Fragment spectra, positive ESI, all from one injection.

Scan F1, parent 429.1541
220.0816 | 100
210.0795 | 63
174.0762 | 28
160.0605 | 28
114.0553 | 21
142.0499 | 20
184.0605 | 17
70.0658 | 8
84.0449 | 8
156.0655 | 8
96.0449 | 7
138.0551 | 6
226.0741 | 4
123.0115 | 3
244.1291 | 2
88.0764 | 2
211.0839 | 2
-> Small ions: 156.0655 C7H10NO3+, 142.0499 C6H8NO3+, 138.0551 C7H8NO2+, 114.0553 C5H8NO2+, 96.0449 C5H6NO+, 84.0449 C4H6NO+, 70.0658 C4H8N+. It comes off at 108 s.

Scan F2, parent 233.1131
104.0710 | 100 C4H10NO2+
84.0450 | 62 C4H6NO+
86.0970 | 52 C5H12N+
170.0811 | 52 C8H12NO3+
216.0867 | 42 C9H14NO5+
233.1132 | 35 precursor
86.0606 | 25 C4H8NO+
144.0655 | 24 C6H10NO3+
142.0499 | 22 C6H8NO3+
198.0761 | 19 C9H12NO4+
130.0500 | 19 C5H8NO3+
98.0605 | 17 C5H8NO+
152.0706 | 11 C8H10NO2+
96.0448 | 9 C5H6NO+
187.1075 | 8 C8H15N2O3+
72.0814 | 7 C4H10N+
184.0604 | 7 C8H10NO4+
116.0709 | 6 C5H10NO2+
128.0707 | 6 C6H10NO2+
70.0658 | 5 C4H8N+
215.1029 | 5 C9H15N2O4+
156.0655 | 4 C7H10NO3+
84.0813 | 4
197.0923 | 3
120.0657 | 3
102.0553 | 3
90.0554 | 3
141.0660 | 3
114.0553 | 3
169.0972 | 2
142.0862 | 2
118.0866 | 2
88.0399 | 2
-> Tentatively CC(CNC(=O)CCC(N)C(=O)O)C(=O)O (C9H16N2O5, [M+H]+). Class: Carboxylic acids and derivatives. Estimated probability 0.52. It comes off at 109 s.
Candidates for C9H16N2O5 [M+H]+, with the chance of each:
CC(CNC(=O)CCC(N)C(=O)O)C(=O)O (0.52)
gamma-Glutamyl-GABA, NC(CCC(=O)NCCCC(=O)O)C(=O)O (0.14)
none of these (0.34)

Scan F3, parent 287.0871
287.0873 | 100 precursor
245.0768 | 66 C9H13N2O6+
98.0969 | 22 C6H12N+
85.0290 | 20 C4H5O2+
70.0658 | 19 C4H8N+
227.0856 | 16
199.0715 | 11 C8H11N2O4+
115.0505 | 10 C4H7N2O2+
84.0814 | 10 C5H10N+
241.0815 | 9 C10H13N2O5+
138.0528 | 9
84.0449 | 8 C4H6NO+
110.0714 | 7
269.1137 | 7
212.0860 | 6
128.0709 | 6 C6H10NO2+
111.0555 | 5 C5H7N2O+
243.0978 | 5 C10H15N2O5+
100.0760 | 5 C5H10NO+
72.0816 | 5 C4H10N+
108.0431 | 5
196.0600 | 5 C9H10NO4+
183.0763 | 5 C8H11N2O3+
114.0552 | 5 C5H8NO2+
140.0576 | 4
150.0550 | 4 C8H8NO2+
168.0654 | 4 C8H10NO3+
116.0708 | 4 C5H10NO2+
129.1024 | 4
88.0397 | 3 C3H6NO2+
181.0802 | 3
214.0715 | 3 C9H12NO5+
86.0605 | 3 C4H8NO+
180.0654 | 3 C9H10NO3+
96.0450 | 3 C5H6NO+
126.0549 | 3 C6H8NO2+
-> Best ion formula, uncertain: C11H15N2O7+. A better scan would help confirm this. Estimated probability 0.78. It comes off at 112 s.

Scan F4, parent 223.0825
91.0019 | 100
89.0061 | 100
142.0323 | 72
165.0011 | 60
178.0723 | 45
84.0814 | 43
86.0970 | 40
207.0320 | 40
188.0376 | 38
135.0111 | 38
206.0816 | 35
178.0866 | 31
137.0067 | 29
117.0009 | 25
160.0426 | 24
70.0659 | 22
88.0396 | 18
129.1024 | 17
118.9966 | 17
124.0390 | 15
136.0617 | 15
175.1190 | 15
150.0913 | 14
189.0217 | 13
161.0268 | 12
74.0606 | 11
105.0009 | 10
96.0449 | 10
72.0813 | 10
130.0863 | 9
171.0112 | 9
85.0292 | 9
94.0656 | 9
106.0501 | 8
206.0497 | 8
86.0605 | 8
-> Small ions: 150.0913 C9H12NO+, 130.0863 C6H12NO2+, 129.1024 C6H13N2O+, 96.0449 C5H6NO+, 94.0656 C6H8N+, 88.0396 C3H6NO2+, 86.0605 C4H8NO+, 85.0292 C4H5O2+, 84.0814 C5H10N+, 74.0606 C3H8NO+, 72.0813 C4H10N+. It comes off at 114 s.

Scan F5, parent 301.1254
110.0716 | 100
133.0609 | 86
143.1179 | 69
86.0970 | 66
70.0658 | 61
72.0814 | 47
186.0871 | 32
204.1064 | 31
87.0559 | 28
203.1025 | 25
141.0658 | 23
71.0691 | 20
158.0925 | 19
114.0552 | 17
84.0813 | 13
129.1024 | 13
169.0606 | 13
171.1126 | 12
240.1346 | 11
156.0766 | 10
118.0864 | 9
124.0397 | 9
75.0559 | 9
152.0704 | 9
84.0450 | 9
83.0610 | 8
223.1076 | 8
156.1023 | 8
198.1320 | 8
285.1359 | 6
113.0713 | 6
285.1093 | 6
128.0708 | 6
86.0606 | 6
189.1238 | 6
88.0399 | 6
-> Small ions: 169.0606 C7H9N2O3+, 158.0925 C6H12N3O2+, 156.0766 C6H10N3O2+, 143.1179 C7H15N2O+, 141.0658 C6H9N2O2+, 129.1024 C6H13N2O+, 128.0708 C6H10NO2+, 118.0864 C5H12NO2+, 114.0552 C5H8NO2+, 110.0716 C5H8N3+, 88.0399 C3H6NO2+, 87.0559 C3H7N2O+, 86.0970 C5H12N+, 86.0606 C4H8NO+, 84.0813 C5H10N+, 84.0450 C4H6NO+, 83.0610 C4H7N2+, 75.0559 C2H7N2O+, 72.0814 C4H10N+, 70.0658 C4H8N+. Formula candidates: C10H17N6O5+ (score 0.30, explains 85%). It comes off at 117 s.

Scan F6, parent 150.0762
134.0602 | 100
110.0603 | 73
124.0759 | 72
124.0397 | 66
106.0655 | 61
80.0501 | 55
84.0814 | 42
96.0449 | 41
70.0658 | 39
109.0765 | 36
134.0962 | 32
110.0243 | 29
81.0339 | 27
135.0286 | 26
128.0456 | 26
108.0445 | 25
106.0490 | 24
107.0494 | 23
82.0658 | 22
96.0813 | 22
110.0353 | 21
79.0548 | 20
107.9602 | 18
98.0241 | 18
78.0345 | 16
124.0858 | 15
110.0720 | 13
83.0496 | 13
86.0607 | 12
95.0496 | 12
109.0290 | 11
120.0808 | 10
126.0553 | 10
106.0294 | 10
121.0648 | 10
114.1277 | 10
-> Neutral losses: 3 H2O to 96.0449, CH2O2 + H2O to 86.0607. Small ions: 96.0813 C6H10N+, 86.0607 C4H8NO+, 84.0814 C5H10N+, 83.0496 C5H7O+, 82.0658 C5H8N+, 70.0658 C4H8N+. It comes off at 122 s.

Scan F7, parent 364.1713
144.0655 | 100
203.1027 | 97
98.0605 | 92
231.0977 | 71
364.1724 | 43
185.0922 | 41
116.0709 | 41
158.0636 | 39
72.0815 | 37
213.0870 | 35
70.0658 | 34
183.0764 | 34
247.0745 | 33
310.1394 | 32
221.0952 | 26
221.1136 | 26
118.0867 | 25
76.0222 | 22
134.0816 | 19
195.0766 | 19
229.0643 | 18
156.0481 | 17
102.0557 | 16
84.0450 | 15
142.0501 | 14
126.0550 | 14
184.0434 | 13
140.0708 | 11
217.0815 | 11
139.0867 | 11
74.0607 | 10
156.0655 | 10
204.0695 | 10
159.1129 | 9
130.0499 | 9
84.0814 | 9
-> Neutral losses: 3 H2O to 310.1394. Formula candidates: C14H26N3O8+ (score 0.50, explains 75%). Top candidate: [M+H]+ of C14H25N3O8. If C14H26N3O8+: main product ions: 231.0977 C9H15N2O5+, 221.1136 C8H17N2O5+, 217.0815 C8H13N2O5+, 213.0870 C9H13N2O4+, 203.1027 C8H15N2O4+, 195.0766 C9H11N2O3+, 185.0922 C8H13N2O3+, 183.0764 C8H11N2O3+, 159.1129 C7H15N2O2+, 156.0655 C7H10NO3+, 144.0655 C6H10NO3+, 142.0501 C6H8NO3+, 140.0708 C7H10NO2+, 139.0867 C7H11N2O+, 134.0816 C5H12NO3+, 130.0499 C5H8NO3+, 126.0550 C6H8NO2+, 118.0867 C5H12NO2+, 116.0709 C5H10NO2+, 102.0557 C4H8NO2+, 98.0605 C5H8NO+, 84.0814 C5H10N+, 84.0450 C4H6NO+, 74.0607 C3H8NO+, 72.0815 C4H10N+, 70.0658 C4H8N+. It comes off at 123 s.

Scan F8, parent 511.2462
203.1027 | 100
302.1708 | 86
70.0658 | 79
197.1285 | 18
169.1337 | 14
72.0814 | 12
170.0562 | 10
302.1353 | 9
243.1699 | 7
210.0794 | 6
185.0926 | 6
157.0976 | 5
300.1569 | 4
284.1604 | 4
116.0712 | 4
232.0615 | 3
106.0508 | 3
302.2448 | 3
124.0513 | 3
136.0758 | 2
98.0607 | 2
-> Small ions: 170.0562 C6H8N3O3+, 169.1337 C9H17N2O+, 157.0976 C7H13N2O2+, 72.0814 C4H10N+, 70.0658 C4H8N+. It comes off at 124 s.

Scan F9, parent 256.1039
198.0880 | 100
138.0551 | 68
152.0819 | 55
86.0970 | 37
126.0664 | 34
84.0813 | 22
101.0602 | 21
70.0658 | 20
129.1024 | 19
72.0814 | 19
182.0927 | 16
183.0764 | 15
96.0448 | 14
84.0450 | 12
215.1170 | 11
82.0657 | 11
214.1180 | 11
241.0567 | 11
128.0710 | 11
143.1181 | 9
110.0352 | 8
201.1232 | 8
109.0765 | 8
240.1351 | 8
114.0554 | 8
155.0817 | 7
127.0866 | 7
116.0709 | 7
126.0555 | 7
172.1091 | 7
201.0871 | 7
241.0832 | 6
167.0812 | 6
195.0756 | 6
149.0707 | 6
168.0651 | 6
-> Formula candidates: C9H14N5O4+ (score 0.78, explains 86%). Top candidate: [M+H]+ of C9H13N5O4. If C9H14N5O4+: assigned ions: 201.0871 C8H13N2O4+, 198.0880 C8H12N3O3+, 183.0764 C8H11N2O3+, 182.0927 C8H12N3O2+, 172.1091 C7H14N3O2+, 167.0812 C8H11N2O2+, 155.0817 C7H11N2O2+, 152.0819 C7H10N3O+, 149.0707 C8H9N2O+, 138.0551 C7H8NO2+, 129.1024 C6H13N2O+, 127.0866 C6H11N2O+, 126.0664 C5H8N3O+, 126.0555 C6H8NO2+, 116.0709 C5H10NO2+, 114.0554 C5H8NO2+, 110.0352 C4H4N3O+, 109.0765 C6H9N2+, 101.0602 C5H9O2+, 96.0448 C5H6NO+, 86.0970 C5H12N+, 84.0813 C5H10N+, 84.0450 C4H6NO+, 82.0657 C5H8N+, 72.0814 C4H10N+, 70.0658 C4H8N+. It comes off at 126 s.

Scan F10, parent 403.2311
403.2299 | 100 precursor
288.2028 | 94 C12H26N5O3+
70.0658 | 84 C4H8N+
175.1190 | 75 C6H15N4O2+
86.0970 | 49 C5H12N+
201.1233 | 39 C9H17N2O3+
158.0925 | 27 C6H12N3O2+
116.0708 | 22 C5H10NO2+
194.0672 | 21
210.0795 | 18 C13H10N2O+•
187.1077 | 14 C8H15N2O3+
112.0872 | 13 C5H10N3+
115.0869 | 10 C5H11N2O+
156.1134 | 9 C7H14N3O+
141.1026 | 8 C7H13N2O+
72.0814 | 8 C4H10N+
271.1761 | 8
130.0977 | 7 C5H12N3O+
156.1017 | 7 C8H14NO2+
88.0398 | 7 C3H6NO2+
183.1130 | 6 C9H15N2O2+
213.0873 | 5 C9H13N2O4+
203.1021 | 5
185.0919 | 4 C8H13N2O3+
229.1176 | 4
157.1086 | 4 C6H13N4O+
84.0813 | 4 C5H10N+
386.2029 | 4
284.1244 | 3
241.0313 | 3
138.0914 | 3
217.1181 | 3
253.1663 | 3
114.1027 | 3
129.1027 | 3
176.0922 | 3
-> [M+H]+ of C16H30N6O6; a weak lead is aspartylleucylarginine, CC(C)CC(NC(=O)C(N)CC(=O)O)C(=O)NC(CCCN=C(N)N)C(=O)O or something close to it. Class: Polypeptides. Estimated probability 0.52. It comes off at 132 s.
Candidates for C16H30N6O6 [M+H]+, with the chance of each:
aspartylleucylarginine, CC(C)CC(NC(=O)C(N)CC(=O)O)C(=O)NC(CCCN=C(N)N)C(=O)O (0.29)
Asp-Ile-Arg, CCC(C)C(NC(=O)C(N)CC(=O)O)C(=O)NC(CCCN=C(N)N)C(=O)O (0.10)
none of these (0.61)

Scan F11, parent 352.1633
110.0716 | 100 C5H8N3+
156.0768 | 33 C6H10N3O2+
352.1600 | 24 precursor
143.0815 | 21 C6H11N2O2+
157.0608 | 19 C6H9N2O3+
127.0867 | 19 C6H11N2O+
150.0585 | 18
197.0921 | 13 C9H13N2O3+
237.1342 | 12 C11H17N4O2+
175.0716 | 12 C6H11N2O4+
209.1398 | 11
104.0533 | 11
115.0505 | 11 C4H7N2O2+
203.0661 | 11 C7H11N2O5+
70.0658 | 11 C4H8N+
84.0814 | 7 C5H10N+
133.0317 | 7
164.1183 | 5 C9H14N3+
215.1393 | 5 C10H19N2O3+
334.1501 | 5
131.0819 | 5 C5H11N2O2+
155.0815 | 5 C7H11N2O2+
316.1747 | 4
95.0609 | 4 C5H7N2+
99.0923 | 4 C5H11N2+
235.1183 | 4
150.0767 | 4
265.0843 | 4
126.0916 | 4
83.0610 | 3
306.1562 | 3
93.0452 | 3
97.0766 | 3
88.0397 | 3
237.0984 | 3
138.0664 | 3
-> Best ion formula, uncertain: C15H22N5O5+. Estimated probability 0.56. It comes off at 136 s.
Candidates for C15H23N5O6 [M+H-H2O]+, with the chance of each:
CC(C)C(NC(=O)C(N)CC(=O)O)C(=O)NC(Cc1cnc[nH]1)C(=O)O (0.20)
none of these (0.80)

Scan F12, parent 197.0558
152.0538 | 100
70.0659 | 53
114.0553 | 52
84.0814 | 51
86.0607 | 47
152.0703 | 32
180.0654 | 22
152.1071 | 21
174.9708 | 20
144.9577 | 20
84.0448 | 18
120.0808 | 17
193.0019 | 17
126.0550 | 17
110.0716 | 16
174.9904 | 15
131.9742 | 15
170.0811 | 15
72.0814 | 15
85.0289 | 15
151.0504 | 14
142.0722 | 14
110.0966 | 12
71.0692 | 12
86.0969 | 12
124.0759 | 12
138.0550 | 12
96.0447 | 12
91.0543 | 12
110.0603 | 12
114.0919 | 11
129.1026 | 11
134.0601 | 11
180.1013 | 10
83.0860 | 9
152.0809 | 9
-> Composition C8H9N2O4+; not identified further. Another ion of the same compound would help confirm this. Some main peaks are unassigned, so the spectrum may be mixed. It comes off at 141 s.

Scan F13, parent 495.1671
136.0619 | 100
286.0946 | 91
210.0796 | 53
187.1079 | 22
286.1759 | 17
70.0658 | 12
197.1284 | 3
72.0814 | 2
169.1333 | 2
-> Small ions: 136.0619 C5H6N5+, 70.0658 C4H8N+. It comes off at 147 s.

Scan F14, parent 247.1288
70.0659 | 100 C4H8N+
84.0451 | 78 C4H6NO+
74.0608 | 68 C3H8NO+
92.0711 | 56 C3H10NO2+
175.0868 | 56 C10H11N2O+
110.0717 | 55
86.0970 | 53 C5H12N+
158.0603 | 48 C10H8NO+
114.0552 | 46 C5H8NO2+
84.0813 | 46 C5H10N+
130.0653 | 44 C9H8N+
85.0291 | 40 C4H5O2+
148.0605 | 37 C5H10NO4+
130.0502 | 33 C5H8NO3+
158.0811 | 28 C7H12NO3+
72.0815 | 27 C4H10N+
98.0604 | 27 C5H8NO+
145.0497 | 26 C6H9O4+
120.0811 | 25 C8H10N+
231.0984 | 22 C9H15N2O5+
102.0558 | 22 C4H8NO2+
116.0711 | 16 C5H10NO2+
136.0758 | 15 C8H10NO+
157.0761 | 15 C10H9N2+
132.0446 | 14 C8H6NO+
86.0606 | 14 C4H8NO+
231.1395 | 13
129.1027 | 13 C6H13N2O+
96.0451 | 13 C5H6NO+
113.0714 | 12 C5H9N2O+
83.0611 | 11 C4H7N2+
232.1013 | 11
88.0400 | 11 C3H6NO2+
132.0116 | 11
149.0127 | 11
130.0863 | 10 C6H12NO2+
-> Ion C10H19N2O5+, likely [M+H]+ of C10H18N2O5; structure open. Estimated probability 0.78. It comes off at 149 s.

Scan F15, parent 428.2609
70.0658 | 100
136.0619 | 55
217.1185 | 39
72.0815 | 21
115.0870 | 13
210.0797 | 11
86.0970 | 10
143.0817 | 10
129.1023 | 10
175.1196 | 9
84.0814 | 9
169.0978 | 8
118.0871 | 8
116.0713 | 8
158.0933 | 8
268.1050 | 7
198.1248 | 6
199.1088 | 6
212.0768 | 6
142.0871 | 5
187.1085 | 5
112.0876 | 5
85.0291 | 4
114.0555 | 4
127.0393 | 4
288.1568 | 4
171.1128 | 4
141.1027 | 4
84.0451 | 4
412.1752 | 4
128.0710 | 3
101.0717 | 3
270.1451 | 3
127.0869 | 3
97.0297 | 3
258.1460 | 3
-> Small ions: 169.0978 C8H13N2O2+, 143.0817 C6H11N2O2+, 142.0871 C7H12NO2+, 136.0619 C5H6N5+, 129.1023 C6H13N2O+, 116.0713 C5H10NO2+, 115.0870 C5H11N2O+, 86.0970 C5H12N+, 84.0814 C5H10N+, 72.0815 C4H10N+, 70.0658 C4H8N+. It comes off at 150 s.

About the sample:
Source: Streptomyces clavuligerus
Acquired on: Q Exactive
Extract: methanol
Genotype: nocE overexpression
Dataset: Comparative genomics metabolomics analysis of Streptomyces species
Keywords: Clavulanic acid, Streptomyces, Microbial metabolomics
